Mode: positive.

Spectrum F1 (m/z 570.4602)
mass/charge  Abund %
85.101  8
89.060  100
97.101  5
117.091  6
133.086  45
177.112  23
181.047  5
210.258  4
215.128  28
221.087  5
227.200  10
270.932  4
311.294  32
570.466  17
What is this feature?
C29H64NO9+; most likely C29H60O9 as [M+NH4]+. No structure assigned. Class: Organooxygen compounds. Confidence 0.90. RT 18.1 min.
Peak formulas, by exact mass: 85.101 C6H13+ | 89.060 C4H9O2+ | 97.101 C7H13+ | 117.091 C6H13O2+ | 133.086 C6H13O3+ | 177.112 C8H17O4+ | 215.128 C11H19O4+ | 227.200 C14H27O2+ | 311.294 C20H39O2+
Possible structures for C29H60O9 [M+NH4]+ (probability): CCCCCCCCCCCCCOCCOCCOCCOCCOCCOCCOCCOCCO (0.30) | CC(C)CCCCCCCCCCOCCOCCOCCOCCOCCOCCOCCOCCO (0.07) | other (0.63)

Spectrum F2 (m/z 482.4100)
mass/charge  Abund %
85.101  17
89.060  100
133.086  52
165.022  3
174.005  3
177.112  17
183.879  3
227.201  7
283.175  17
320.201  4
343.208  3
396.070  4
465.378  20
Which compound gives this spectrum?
Small ions: 89.060 C4H9O2+, 85.101 C6H13+. Often a marker: 89.060 (polyethylene glycol unit); isomers are possible. No formula scored well. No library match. RT 18.2 min.

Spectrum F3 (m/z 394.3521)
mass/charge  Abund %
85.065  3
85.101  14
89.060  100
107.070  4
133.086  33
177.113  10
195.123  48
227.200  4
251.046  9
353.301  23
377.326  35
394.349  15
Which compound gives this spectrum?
C21H48NO5+; most likely C21H44O5 as [M+NH4]+. No structure assigned. Class: Organooxygen compounds. This scan alone may not settle the call. Confidence 0.91. RT 18.2 min.
Peak formulas, by exact mass: 85.101 C6H13+ | 195.123 C8H19O5+ | 377.326 C21H45O5+ loss of NH3 | 394.349 C21H48NO5+ precursor
Possible structures for C21H44O5 [M+NH4]+ (probability): 2-[2-[2-(2-tridecoxyethoxy)ethoxy]ethoxy]ethanol, CCCCCCCCCCCCCOCCOCCOCCOCCO (0.12) | 2-[2-[2-(2-tridecan-7-yloxyethoxy)ethoxy]ethoxy]ethanol, CCCCCCC(CCCCCC)OCCOCCOCCOCCO (0.06) | CCCCCCCCCCCC(C)OCCOCCOCCOCCO (in silico) (0.04) | other (0.78)

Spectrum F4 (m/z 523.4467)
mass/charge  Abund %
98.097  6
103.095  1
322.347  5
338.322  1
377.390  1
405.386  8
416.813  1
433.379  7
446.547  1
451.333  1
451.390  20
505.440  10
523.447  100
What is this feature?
Tentative composition C31H59N2O4+. Confidence 0.59. RT 18.8 min.
Peak formulas, by exact mass: 98.097 C6H12N+ | 322.347 C22H44N+ | 377.390 C25H49N2+ | 405.386 C26H49N2O+ | 433.379 C27H49N2O2+ loss of C4H10O2 | 451.390 C27H51N2O3+ loss of C4H8O | 523.447 C31H59N2O4+ precursor

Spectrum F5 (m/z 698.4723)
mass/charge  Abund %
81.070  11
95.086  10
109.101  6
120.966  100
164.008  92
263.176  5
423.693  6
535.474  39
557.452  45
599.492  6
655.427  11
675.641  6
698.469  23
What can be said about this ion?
Composition C36H70NNaO8P+; not identified further. Class: Glycerophospholipids. Confidence 0.99. RT 18.9 min.
Peak formulas, by exact mass: 81.070 C6H9+ | 95.086 C7H11+ | 109.101 C8H13+ | 164.008 C2H8NNaO4P+ | 535.474 C34H63O4+ | 557.452 C34H62NaO4+ | 655.427 C34H65NaO8P+ loss of C2H5N | 698.469 C36H70NNaO8P+ precursor

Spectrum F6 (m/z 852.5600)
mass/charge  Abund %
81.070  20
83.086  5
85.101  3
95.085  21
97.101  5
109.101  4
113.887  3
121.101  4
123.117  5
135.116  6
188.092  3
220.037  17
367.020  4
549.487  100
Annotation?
C43H83NO13P+; most likely C43H79O13P as [M+NH4]+. No structure assigned. Confidence 0.79. RT 19.6 min.
Peak formulas, by exact mass: 81.070 C6H9+ | 83.086 C6H11+ | 95.085 C7H11+ | 97.101 C7H13+ | 123.117 C9H15+ | 135.116 C10H15+ | 220.037 C7H11NO5P+ | 549.487 C35H65O4+

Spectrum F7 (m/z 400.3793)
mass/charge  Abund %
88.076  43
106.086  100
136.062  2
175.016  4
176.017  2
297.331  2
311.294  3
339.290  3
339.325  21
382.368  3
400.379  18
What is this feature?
[M+H]+ of C24H49NO3; a weak lead is N,N-bis(2-hydroxyethyl)icosanamide, CCCCCCCCCCCCCCCCCCCC(=O)N(CCO)CCO or something close to it. Class: Fatty Acyls. Confidence 0.50. RT 19.7 min.
Peak formulas, by exact mass: 88.076 C4H10NO+ | 106.086 C4H12NO2+ | 339.325 C22H43O2+ loss of C2H7NO | 400.379 C24H50NO3+ precursor
Possible structures for C24H49NO3 [M+H]+ (probability): N,N-bis(2-hydroxyethyl)icosanamide, CCCCCCCCCCCCCCCCCCCC(=O)N(CCO)CCO (0.50) | N,N-bis(2-hydroxyethyl)-3,7,11,15-tetramethylhexadecanamide, CC(C)CCCC(C)CCCC(C)CCCC(C)CC(=O)N(CCO)CCO (0.03) | other (0.47)

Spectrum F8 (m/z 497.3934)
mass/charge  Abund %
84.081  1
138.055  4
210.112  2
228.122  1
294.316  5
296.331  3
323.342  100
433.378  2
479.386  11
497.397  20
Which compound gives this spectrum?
Candidate ion formulas, none certain: C28H53N2O5+, score 0.84. The first would be C28H52N2O5 as [M+H]+. Assuming C28H53N2O5+: fragments: 479.386 C28H51N2O4+, 323.342 C21H43N2+, 294.316 C20H40N+, 138.055 C7H8NO2+. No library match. RT 19.7 min.

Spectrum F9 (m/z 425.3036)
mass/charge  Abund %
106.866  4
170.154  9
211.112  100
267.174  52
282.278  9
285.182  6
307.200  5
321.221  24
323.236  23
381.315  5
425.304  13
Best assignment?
Tentative composition C28H41O3+. Confidence 0.83. RT 19.8 min.
Peak formulas, by exact mass: 211.112 C15H15O+ | 267.174 C19H23O+ | 321.221 C23H29O+ | 323.236 C23H31O+ | 381.315 C27H41O+ loss of CO2 | 425.304 C28H41O3+ precursor

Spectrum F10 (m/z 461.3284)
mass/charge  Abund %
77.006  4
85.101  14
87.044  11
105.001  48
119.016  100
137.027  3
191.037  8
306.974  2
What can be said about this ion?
Tentative composition C25H49O5S+. Class: Carboxylic acids and derivatives. Confidence 0.85. RT 20.2 min.
Peak formulas, by exact mass: 85.101 C6H13+ | 87.044 C4H7O2+ | 105.001 C3H5O2S+ | 119.016 C4H7O2S+ | 191.037 C7H11O4S+

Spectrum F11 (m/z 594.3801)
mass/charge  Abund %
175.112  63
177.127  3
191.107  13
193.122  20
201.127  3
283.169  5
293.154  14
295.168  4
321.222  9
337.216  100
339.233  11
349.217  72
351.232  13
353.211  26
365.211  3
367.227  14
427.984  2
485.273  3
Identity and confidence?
Tentative composition C36H52NO6+. Confidence 0.51. RT 20.3 min.
Peak formulas, by exact mass: 175.112 C12H15O+ | 191.107 C12H15O2+ | 193.122 C12H17O2+ | 283.169 C19H23O2+ | 293.154 C20H21O2+ | 295.168 C20H23O2+ | 321.222 C23H29O+ | 337.216 C23H29O2+ | 339.233 C23H31O2+ | 349.217 C24H29O2+ | 351.232 C24H31O2+ | 353.211 C23H29O3+ | 367.227 C24H31O3+

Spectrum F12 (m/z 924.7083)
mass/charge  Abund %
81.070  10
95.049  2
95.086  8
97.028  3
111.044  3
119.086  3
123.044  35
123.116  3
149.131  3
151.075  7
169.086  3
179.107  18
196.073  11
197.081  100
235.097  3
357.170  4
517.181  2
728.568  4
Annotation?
Small ions: 95.086 C7H11+, 81.070 C6H9+. No formula scored well. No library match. RT 21.5 min.

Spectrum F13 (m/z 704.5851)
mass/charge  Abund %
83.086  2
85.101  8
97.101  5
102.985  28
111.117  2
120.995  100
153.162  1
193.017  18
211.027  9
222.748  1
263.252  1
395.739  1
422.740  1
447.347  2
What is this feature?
Small ions: 85.101 C6H13+. Candidate ion formulas, none certain: C40H82NO6S+, score 0.12. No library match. RT 21.8 min.

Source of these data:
Sample origin: Serratia plymuthica
Instrument: Q-Exactive
Study design: Interaction between the fungus Fusarium culmorum and the bacterium Serratia plymuthica grown on PDA agar plates. Extracts from the interaction zone are compared with the monocultures and the medium alone using untargeted metabolomics.
Preparation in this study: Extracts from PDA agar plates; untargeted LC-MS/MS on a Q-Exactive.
Treatment: monoculture
Medium: PDA agar
Project: Fusarium - Serratia Interaction
